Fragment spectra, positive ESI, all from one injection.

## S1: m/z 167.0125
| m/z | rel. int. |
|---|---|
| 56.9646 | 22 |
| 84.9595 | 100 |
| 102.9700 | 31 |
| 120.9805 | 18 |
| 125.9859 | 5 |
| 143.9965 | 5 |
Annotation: Reads as inorganic or metal-containing ion. (p = 0.80). Eluted at 11.3 min. CE 35.

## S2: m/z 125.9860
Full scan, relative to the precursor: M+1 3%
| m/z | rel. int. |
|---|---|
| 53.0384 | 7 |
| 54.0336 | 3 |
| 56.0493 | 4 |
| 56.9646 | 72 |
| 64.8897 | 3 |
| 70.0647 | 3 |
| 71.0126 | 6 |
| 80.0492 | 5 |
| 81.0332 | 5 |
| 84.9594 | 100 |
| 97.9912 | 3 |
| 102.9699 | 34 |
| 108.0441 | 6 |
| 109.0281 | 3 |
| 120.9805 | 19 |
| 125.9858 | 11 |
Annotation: Reads as calcium adduct ion (CaC3H4NO2+). (p = 0.65). Eluted at 11.3 min. CE 35.

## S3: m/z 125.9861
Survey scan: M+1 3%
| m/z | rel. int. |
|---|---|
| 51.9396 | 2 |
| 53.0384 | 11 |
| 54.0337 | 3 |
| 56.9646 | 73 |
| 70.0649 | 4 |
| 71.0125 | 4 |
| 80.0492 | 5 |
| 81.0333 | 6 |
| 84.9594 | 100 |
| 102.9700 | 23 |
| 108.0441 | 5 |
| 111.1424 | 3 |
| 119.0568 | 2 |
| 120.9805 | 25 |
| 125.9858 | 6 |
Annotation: Reads as calcium adduct ion (CaC3H4NO2+). (p = 0.65). Eluted at 11.3 min. CE 35.

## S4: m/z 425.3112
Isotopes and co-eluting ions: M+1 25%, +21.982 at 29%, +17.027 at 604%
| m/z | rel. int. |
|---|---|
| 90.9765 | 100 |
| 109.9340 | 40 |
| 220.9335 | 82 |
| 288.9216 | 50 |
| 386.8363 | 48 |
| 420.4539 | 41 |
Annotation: Best ion formula, uncertain: C21H45O8+. This scan alone may not settle the call. Much of the strong signal is not assigned to this ion. Eluted at 11.3 min. CE 35.

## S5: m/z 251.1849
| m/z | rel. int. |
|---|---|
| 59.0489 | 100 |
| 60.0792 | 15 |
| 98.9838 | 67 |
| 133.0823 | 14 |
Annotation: Best ion formula, uncertain: C12H27O5+. This scan alone may not settle the call. (p = 0.88). Eluted at 11.3 min. CE 35.
Chance of each structure for C12H26O5 [M+H]+: Tetrapropylene glycol, CC(O)COC(C)COC(C)COC(C)CO, p=0.33 | CC(O)COC(C)COCC(C)OCC(C)O, p=0.03 | other, p=0.64
Fragment ions: m/z 59.0489 C3H7O+

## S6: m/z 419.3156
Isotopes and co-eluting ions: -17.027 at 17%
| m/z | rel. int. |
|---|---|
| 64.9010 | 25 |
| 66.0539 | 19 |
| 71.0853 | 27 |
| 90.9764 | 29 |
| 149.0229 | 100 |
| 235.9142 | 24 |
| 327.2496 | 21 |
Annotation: Best ion formula, uncertain: C26H43O4+. Class: Benzene and substituted derivatives. (p = 0.78). Eluted at 11.3 min. CE 35.
Chance of each structure for C26H42O4 [M+H]+: Diisononyl phthalate, CC(C)CCCCCCOC(=O)c1ccccc1C(=O)OCCCCCCC(C)C, p=0.26 | other, p=0.74
Fragment ions: m/z 71.0853 C5H11+ | m/z 149.0229 C8H5O3+ | m/z 327.2496 C19H35O4+

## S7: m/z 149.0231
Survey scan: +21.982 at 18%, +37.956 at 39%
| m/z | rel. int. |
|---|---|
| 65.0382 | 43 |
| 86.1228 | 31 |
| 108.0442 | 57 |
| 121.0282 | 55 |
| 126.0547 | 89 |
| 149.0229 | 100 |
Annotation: Best ion formula, uncertain: C8H5O3+. Eluted at 11.3 min. CE 35.

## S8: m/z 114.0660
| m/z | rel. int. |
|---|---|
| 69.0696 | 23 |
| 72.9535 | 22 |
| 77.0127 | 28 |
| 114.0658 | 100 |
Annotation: The ion is C4H8N3O+. This scan alone may not settle the call. Eluted at 11.3 min. CE 35.

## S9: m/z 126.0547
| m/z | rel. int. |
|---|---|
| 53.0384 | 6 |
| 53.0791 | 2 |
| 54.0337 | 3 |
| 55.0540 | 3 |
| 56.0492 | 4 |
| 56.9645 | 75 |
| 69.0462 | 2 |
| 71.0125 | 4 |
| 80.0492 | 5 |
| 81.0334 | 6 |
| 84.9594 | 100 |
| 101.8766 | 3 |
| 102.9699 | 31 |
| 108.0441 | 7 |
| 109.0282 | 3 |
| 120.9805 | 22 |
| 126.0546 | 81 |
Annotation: The ion is C6H8NO2+. This scan alone may not settle the call. Much of the strong signal is not assigned to this ion. The spectrum may be mixed. Eluted at 11.3 min. CE 35.

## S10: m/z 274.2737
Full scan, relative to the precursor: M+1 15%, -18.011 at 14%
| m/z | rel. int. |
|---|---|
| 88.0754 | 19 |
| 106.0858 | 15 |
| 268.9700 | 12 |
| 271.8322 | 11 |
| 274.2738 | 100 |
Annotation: Best ion formula, uncertain: C16H36NO2+. (p = 0.89). Eluted at 11.3 min. CE 35.
Chance of each structure: Palmitic acid, CCCCCCCCCCCCCCCC(=O)O as [M+NH4]+, p=0.30 | Lauryldiethanolamine, CCCCCCCCCCCCN(CCO)CCO as [M+H]+, p=0.25 | other, p=0.45
Fragment ions: m/z 88.0754 C4H10NO+ | m/z 106.0858 C4H12NO2+ | m/z 274.2738 C16H36NO2+ precursor

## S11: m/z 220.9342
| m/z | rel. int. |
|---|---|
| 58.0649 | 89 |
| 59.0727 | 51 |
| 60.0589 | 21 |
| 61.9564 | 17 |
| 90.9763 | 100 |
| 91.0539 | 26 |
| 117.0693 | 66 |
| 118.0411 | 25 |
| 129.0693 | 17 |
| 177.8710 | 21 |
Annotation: Not annotated. Eluted at 11.3 min. CE 35.

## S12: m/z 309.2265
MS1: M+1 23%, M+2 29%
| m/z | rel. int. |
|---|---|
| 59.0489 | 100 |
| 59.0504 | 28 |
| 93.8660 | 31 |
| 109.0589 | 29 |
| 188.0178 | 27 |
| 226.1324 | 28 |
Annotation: [M+H]+ of C15H32O6; best candidate, uncertain: PPG (5), CC(O)COC(C)COC(C)COC(C)COC(C)CO. This scan alone may not settle the call. (p = 0.55). Eluted at 11.3 min. CE 35.
Chance of each structure for C15H32O6 [M+H]+: PPG (5), CC(O)COC(C)COC(C)COC(C)COC(C)CO, p=0.55 | 1,2,3-Tris((1-ethoxy)ethoxy)propane, CCOC(C)OCC(COC(C)OCC)OC(C)OCC, p=0.03 | other, p=0.42
Fragment ions: m/z 59.0489 C3H7O+ | m/z 59.0504 C3H7O+

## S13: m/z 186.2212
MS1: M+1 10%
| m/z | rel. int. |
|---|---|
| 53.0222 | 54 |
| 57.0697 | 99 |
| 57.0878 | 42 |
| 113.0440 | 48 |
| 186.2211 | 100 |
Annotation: Best ion formula, uncertain: C12H28N+. Eluted at 11.3 min. CE 35.

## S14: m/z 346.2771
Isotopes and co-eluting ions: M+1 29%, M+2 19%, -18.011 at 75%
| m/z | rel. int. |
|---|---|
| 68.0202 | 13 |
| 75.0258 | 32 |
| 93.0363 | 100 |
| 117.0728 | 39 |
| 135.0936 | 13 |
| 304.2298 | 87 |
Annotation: Losses from the precursor: C3H6 to 304.2298. Tentative formulas, best first: C19H40NO2S+, score 0.18. Eluted at 11.3 min. CE 35.

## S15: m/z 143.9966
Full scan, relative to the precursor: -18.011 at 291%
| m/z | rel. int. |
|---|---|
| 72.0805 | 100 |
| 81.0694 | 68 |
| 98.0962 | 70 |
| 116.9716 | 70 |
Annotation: Reads as inorganic or metal-containing ion. This scan alone may not settle the call. (p = 0.77). Eluted at 11.3 min. CE 35.

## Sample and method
Acquired on: Obitrap ID-X Tribrid
Run type: blank
Method: HILIC, positive ESI, metabolomics
Title: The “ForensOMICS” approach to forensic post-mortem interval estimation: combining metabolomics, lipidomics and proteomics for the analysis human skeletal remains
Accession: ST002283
